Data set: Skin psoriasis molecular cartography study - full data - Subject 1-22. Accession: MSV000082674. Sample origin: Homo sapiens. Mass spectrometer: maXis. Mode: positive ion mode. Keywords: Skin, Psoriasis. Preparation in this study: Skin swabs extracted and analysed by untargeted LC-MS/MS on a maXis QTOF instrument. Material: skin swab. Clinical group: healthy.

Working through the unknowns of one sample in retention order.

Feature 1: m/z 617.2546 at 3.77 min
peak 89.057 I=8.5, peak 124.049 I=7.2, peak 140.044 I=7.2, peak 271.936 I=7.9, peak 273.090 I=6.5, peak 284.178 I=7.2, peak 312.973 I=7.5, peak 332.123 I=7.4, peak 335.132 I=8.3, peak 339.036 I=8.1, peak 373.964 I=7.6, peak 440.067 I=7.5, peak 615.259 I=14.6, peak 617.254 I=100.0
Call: Best ion formula, uncertain: C30H42NaO12+. A better scan would help confirm this.
Peaks: 284.178 = C19H24O2+•; 339.036 = C14H11O10+; 617.254 = C30H42NaO12+ (precursor)

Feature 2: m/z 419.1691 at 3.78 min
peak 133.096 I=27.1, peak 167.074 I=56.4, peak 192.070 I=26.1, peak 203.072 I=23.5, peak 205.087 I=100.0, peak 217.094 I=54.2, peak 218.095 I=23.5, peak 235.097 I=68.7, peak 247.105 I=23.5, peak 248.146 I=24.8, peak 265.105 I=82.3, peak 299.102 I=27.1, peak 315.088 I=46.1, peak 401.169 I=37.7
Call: The ion is C22H27O8+. A better scan would help confirm this. Much of the strong signal is not assigned to this ion.

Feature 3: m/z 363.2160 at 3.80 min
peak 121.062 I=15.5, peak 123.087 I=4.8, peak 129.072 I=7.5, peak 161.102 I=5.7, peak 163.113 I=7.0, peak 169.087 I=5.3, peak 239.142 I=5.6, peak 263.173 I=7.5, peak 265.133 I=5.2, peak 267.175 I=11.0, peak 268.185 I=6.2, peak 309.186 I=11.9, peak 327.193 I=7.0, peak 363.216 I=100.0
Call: Best ion formula, uncertain: C21H31O5+.

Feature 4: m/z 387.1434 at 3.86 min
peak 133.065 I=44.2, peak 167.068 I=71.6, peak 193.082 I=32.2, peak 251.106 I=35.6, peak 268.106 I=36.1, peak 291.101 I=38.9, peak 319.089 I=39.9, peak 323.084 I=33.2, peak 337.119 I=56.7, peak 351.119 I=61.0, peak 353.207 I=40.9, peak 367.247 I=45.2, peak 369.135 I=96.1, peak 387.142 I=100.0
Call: Best ion formula, uncertain: C21H23O7+. Much of the strong signal is not assigned to this ion.

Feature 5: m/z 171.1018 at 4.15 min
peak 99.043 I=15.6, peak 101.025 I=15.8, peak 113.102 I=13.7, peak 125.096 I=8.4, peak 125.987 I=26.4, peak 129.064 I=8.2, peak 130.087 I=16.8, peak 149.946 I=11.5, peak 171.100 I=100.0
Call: Best ion formula, uncertain: C9H15O3+.

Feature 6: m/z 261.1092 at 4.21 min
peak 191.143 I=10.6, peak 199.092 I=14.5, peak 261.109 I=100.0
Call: Best ion formula, uncertain: C13H18NaO4+. A better scan would help confirm this.

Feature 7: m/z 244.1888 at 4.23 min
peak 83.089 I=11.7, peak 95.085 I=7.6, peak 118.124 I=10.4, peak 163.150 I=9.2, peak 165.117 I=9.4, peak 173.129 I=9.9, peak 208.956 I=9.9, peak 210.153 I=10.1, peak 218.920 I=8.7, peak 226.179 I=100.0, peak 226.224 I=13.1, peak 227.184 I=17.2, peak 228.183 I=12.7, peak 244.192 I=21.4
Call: Tentatively N-Undecanoylglycine, CCCCCCCCCCC(=O)NCC(=O)O or a related isomer (C13H25NO3, [M+H]+). A better scan would help confirm this.
Ranked candidates for C13H25NO3 [M+H]+: 47% N-Undecanoylglycine, CCCCCCCCCCC(=O)NCC(=O)O; 53% not listed
Peaks: 95.085 = C7H11+; 226.179 = C13H24NO2+ loss of H2O; 244.192 = C13H26NO3+ (precursor)

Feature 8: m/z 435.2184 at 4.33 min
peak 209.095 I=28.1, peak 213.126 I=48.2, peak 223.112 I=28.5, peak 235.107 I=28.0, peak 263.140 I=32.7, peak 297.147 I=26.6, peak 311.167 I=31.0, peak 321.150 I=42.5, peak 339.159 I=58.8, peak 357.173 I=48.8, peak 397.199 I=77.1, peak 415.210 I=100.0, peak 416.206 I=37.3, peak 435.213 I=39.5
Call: [M+H]+ of C24H31FO6; probably Triamcinolone acetonide, CC1(C)OC2CC3C4CC=C5CC(=O)C=CC5(C)C4(F)C(O)CC3(C)C2(C(=O)CO)O1 or a near isomer.
Ranked candidates for C24H31FO6 [M+H]+: 28% Triamcinolone acetonide, CC1(C)OC2CC3C4CC=C5CC(=O)C=CC5(C)C4(F)C(O)CC3(C)C2(C(=O)CO)O1; 13% CC1(C)OC2C=C3C4CC(F)C5=CC(=O)CCC5(C)C4C(O)CC3(C)C2(C(=O)CO)O1; 3% CC1(C)OC2CC3C4CCC5=CCC(=O)C6OC(CC3(C)C2(C(=O)CO)O1)C4(F)C56C; 56% not listed
Peaks: 209.095 = C15H13O+; 213.126 = C15H17O+; 297.147 = C19H21O3+; 357.173 = C18H26FO6+ loss of C6H6; 415.210 = C24H31O6+ loss of HF; 435.213 = C24H32FO6+ (precursor)

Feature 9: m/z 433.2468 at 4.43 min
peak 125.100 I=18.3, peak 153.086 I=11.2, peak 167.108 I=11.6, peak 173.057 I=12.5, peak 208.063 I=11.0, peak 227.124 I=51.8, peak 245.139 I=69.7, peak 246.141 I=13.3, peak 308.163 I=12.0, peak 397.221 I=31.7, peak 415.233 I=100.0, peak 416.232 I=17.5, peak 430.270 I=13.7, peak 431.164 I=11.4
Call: Best ion formula, uncertain: C22H33N4O5+. A better scan would help confirm this.
Peaks: 153.086 = C4H13N2O4+; 173.057 = C6H9N2O4+; 208.063 = C13H8N2O+•; 308.163 = C20H22NO2+; 397.221 = C22H29N4O3+ loss of 2 H2O; 415.233 = C22H31N4O4+ loss of H2O

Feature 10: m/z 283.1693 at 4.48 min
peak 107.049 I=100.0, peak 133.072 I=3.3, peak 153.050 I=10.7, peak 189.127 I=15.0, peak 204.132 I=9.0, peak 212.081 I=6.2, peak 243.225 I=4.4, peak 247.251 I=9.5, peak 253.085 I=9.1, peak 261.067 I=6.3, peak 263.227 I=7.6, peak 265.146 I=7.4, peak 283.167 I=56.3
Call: C19H23O2+; most likely C19H22O2 as [M+H]+. No structure assigned.
Peaks: 107.049 = C7H7O+; 189.127 = C13H17O+ loss of C6H6O; 283.167 = C19H23O2+ (precursor)

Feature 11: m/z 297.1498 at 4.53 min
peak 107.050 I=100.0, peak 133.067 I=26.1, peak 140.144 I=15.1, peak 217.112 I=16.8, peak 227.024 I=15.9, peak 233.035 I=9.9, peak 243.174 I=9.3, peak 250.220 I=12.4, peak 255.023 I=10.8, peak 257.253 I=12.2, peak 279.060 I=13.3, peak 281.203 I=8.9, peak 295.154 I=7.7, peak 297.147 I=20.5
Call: Best ion formula, uncertain: C19H21O3+. A better scan would help confirm this.

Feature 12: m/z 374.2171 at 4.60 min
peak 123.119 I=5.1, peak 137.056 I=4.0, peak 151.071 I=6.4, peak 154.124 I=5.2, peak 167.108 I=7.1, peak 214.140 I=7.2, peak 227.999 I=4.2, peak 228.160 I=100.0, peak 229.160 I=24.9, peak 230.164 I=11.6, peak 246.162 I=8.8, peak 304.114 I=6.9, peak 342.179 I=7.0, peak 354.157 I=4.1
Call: Neutral losses: C6H10O4 to 228.160. Fragments with one fitting formula: 154.124 C9H16NO+. No formula scored well. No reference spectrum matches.

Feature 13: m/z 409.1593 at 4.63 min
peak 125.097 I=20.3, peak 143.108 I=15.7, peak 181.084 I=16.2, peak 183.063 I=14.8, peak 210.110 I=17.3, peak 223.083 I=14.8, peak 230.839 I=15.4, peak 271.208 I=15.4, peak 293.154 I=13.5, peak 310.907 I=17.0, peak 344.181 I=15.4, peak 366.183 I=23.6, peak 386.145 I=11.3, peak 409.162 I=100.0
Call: Best ion formula, uncertain: C22H26NaO6+. This ion alone may not settle the call.

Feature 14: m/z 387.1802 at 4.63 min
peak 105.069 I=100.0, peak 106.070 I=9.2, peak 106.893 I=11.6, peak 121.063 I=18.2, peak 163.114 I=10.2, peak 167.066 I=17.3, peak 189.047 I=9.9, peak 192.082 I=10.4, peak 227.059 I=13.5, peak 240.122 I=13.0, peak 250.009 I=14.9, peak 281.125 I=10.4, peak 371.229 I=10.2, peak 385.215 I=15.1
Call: Tentatively Cc1ccc(C2OC3COC(c4ccc(C)cc4)OC3C(C(O)CO)O2)cc1 (C22H26O6, [M+H]+). Much of the strong signal is not assigned to this ion.

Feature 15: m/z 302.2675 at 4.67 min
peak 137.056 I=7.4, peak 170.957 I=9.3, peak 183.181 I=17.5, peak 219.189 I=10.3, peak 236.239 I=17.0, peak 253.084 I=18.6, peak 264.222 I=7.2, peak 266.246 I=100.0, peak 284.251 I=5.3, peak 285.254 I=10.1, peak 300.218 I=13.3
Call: Best ion formula, uncertain: C17H36NO3+. A better scan would help confirm this.
Ranked candidates for C17H35NO3 [M+H]+: 7% 14-(2-hydroxypropylamino)tetradecanoic acid, CC(O)CNCCCCCCCCCCCCCC(=O)O; 4% 2-dodecyl-5-(hydroxymethyl)pyrrolidine-3,4-diol, CCCCCCCCCCCCC1NC(CO)C(O)C1O; 4% 2-(1-hydroxytridecyl)pyrrolidine-3,4-diol, CCCCCCCCCCCCC(O)C1NCC(O)C1O; 85% not listed
Peaks: 266.246 = C17H32NO+ loss of 2 H2O
